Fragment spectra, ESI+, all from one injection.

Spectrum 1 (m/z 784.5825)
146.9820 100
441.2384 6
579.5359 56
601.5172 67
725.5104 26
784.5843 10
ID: Tentative composition C42H84NNaO8P+. Confidence 0.63. Retention 1308 s.
Annotated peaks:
146.9820 = C2H5NaO4P+
441.2384 = C21H39NaO6P+
579.5359 = C37H71O4+
601.5172 = C37H70NaO4+ loss of C5H14NO4P
725.5104 = C39H75NaO8P+ loss of C3H9N
784.5843 = C42H84NNaO8P+ (precursor)

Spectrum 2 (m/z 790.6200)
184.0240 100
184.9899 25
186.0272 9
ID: Tentative composition C47H84NO8+. Retention 1311 s.
Annotated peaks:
184.0240 = C7H6NO5+

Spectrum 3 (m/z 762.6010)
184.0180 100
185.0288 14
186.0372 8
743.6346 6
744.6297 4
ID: Tentative composition C42H85NO8P+. Some main peaks are unassigned, so the spectrum may be mixed. Retention 1317 s.

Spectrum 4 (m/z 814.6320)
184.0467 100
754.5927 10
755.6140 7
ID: The ion is C46H89NO8P+. A better scan would help confirm this. Retention 1318 s.

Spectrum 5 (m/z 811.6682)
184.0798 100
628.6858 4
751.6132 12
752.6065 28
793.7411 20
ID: Tentative composition C47H92N2O6P+. A better scan would help confirm this. Retention 1322 s.

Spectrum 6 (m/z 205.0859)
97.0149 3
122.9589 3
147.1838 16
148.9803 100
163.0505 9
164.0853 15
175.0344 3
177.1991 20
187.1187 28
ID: Tentative composition C12H13O3+. A better scan would help confirm this. Some main peaks are unassigned, so the spectrum may be mixed. Retention 1327 s.

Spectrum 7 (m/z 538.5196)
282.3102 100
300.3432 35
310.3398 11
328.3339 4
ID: Tentative composition C34H68NO3+. Some main peaks are unassigned, so the spectrum may be mixed. Retention 1330 s.

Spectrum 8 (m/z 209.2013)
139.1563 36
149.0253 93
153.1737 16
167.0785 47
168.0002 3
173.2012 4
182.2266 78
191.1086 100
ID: The ion is C13H25N2+. A better scan would help confirm this. Some main peaks are unassigned, so the spectrum may be mixed. Retention 1333 s.

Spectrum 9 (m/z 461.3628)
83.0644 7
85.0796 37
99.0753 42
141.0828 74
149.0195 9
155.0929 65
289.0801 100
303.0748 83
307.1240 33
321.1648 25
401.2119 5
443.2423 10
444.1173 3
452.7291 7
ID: The ion is C29H49O4+. A better scan would help confirm this. Some main peaks are unassigned, so the spectrum may be mixed. Retention 1337 s.

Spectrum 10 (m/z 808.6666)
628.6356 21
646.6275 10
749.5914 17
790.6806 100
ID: Tentative composition C48H90NO8+. A better scan would help confirm this. Some main peaks are unassigned, so the spectrum may be mixed. Retention 1346 s.

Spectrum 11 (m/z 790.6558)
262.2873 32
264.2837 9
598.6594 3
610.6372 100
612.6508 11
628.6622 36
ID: The ion is C48H88NO7+. A better scan would help confirm this. Retention 1347 s.

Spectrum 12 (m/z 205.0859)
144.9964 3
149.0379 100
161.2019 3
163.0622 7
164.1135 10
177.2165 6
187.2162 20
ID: Tentative composition C12H13O3+. A better scan would help confirm this. Retention 1348 s.

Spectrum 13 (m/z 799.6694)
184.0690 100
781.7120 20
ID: The ion is C46H92N2O6P+. Retention 1351 s.

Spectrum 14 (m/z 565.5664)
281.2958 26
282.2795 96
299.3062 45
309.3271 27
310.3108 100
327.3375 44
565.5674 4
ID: Likely N-[2-(hexadecanoylamino)ethyl]octadecanamide, CCCCCCCCCCCCCCCCCC(=O)NCCNC(=O)CCCCCCCCCCCCCCC or a close isomer (C36H72N2O2, [M+H]+). Likely class: Fatty Acyls. Confidence 0.73. Retention 1363 s.
Chance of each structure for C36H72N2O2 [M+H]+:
N-[2-(hexadecanoylamino)ethyl]octadecanamide, CCCCCCCCCCCCCCCCCC(=O)NCCNC(=O)CCCCCCCCCCCCCCC, p=73%
not listed, p=27%
Annotated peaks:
281.2958 = C18H37N2+
282.2795 = C18H36NO+
299.3062 = C18H39N2O+
309.3271 = C20H41N2+
310.3108 = C20H40NO+
327.3375 = C20H43N2O+
565.5674 = C36H73N2O2+ (precursor)

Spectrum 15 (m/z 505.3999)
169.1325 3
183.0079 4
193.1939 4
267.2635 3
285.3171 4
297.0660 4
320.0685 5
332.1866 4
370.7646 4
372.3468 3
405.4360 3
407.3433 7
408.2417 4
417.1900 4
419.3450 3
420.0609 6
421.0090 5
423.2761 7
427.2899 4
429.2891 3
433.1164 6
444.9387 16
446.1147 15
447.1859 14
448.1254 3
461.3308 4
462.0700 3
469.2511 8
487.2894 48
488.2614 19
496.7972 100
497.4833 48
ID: Tentative composition C30H53N2O4+. A better scan would help confirm this. Some main peaks are unassigned, so the spectrum may be mixed. Retention 1366 s.

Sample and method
Acquired on: LTQ Velos ETD
Study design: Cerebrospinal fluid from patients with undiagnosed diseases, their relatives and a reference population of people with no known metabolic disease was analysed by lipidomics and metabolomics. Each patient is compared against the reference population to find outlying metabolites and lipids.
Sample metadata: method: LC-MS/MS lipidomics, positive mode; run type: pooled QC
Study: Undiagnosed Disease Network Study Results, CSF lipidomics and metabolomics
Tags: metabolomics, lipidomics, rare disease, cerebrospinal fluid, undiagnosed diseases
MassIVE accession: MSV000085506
